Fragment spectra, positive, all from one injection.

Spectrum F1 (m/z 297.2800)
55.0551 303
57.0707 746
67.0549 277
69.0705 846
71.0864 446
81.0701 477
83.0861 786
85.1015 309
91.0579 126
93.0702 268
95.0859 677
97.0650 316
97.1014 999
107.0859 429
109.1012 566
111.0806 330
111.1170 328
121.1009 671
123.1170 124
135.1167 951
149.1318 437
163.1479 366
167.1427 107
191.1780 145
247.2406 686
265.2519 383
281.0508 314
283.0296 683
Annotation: Tentatively the lipid FA 18:1 methyl ester (C19H36O2, [M+H]+). Eluted at 2.0 min.
Peak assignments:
- 55.0551 C4H7+
- 57.0707 C4H9+
- 67.0549 C5H7+
- 69.0705 C5H9+
- 71.0864 C5H11+
- 81.0701 C6H9+
- 83.0861 C6H11+
- 85.1015 C6H13+
- 93.0702 C7H9+
- 95.0859 C7H11+
- 97.0650 C6H9O+
- 97.1014 C7H13+
- 107.0859 C8H11+
- 109.1012 C8H13+
- 111.0806 C7H11O+
- 111.1170 C8H15+
- 121.1009 C9H13+
- 123.1170 C9H15+
- 135.1167 C10H15+
- 149.1318 C11H17+
- 163.1479 C12H19+
- 167.1427 C11H19O+
- 247.2406 C18H31+ loss of CH6O2
- 265.2519 C18H33O+ loss of CH4O

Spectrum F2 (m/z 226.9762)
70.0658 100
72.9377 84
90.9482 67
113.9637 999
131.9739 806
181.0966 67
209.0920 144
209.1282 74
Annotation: Reads as inorganic or metal-containing ion. Eluted at 2.1 min.

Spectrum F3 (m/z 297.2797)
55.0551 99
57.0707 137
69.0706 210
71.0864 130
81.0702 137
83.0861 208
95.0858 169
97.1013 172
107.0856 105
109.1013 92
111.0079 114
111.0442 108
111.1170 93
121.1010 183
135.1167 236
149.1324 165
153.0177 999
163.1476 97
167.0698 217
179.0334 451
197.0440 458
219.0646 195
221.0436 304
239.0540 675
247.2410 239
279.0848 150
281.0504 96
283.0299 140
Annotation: Tentative composition C19H37O2+. Much of the strong signal is not assigned to this ion. Eluted at 2.1 min.

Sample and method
Organism or sample type: Streptomyces coelicolor
Instrument: Diones UltiMate 3000
Preparation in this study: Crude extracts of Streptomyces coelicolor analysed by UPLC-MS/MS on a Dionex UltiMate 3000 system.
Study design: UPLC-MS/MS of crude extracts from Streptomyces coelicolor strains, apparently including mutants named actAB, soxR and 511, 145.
Dataset: Streptomyces data August 2019
MassIVE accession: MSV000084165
